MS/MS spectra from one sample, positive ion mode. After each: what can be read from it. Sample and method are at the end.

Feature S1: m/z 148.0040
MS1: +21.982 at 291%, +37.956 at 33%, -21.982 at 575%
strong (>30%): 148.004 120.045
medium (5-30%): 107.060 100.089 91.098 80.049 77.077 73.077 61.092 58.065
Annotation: Ion formula C2H7NNaO3S+; adduct and structure open. Another ion of the same compound would help confirm this. Retention time: 413 s. Collision energy 35.

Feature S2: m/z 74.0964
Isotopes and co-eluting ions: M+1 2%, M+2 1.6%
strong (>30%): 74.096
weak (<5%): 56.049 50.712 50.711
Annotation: Ion formula C4H12N+; adduct and structure open. A better scan would help confirm this. Retention time: 414 s. Collision energy 35.

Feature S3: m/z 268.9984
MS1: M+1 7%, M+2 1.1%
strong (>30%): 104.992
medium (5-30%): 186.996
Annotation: Reads as salt cluster ion (C6H9O6Na4+). Estimated probability 0.97. Retention time: 415 s. Collision energy 35.

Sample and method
Organism or sample type: Homo sapiens
Acquired on: Thermo Orbitrap Fusion Lumos Tribrid
Material: pre-infusion CD19 CAR-T cells
Clinical group: leukemia
Method: HILIC positive mode
Sample: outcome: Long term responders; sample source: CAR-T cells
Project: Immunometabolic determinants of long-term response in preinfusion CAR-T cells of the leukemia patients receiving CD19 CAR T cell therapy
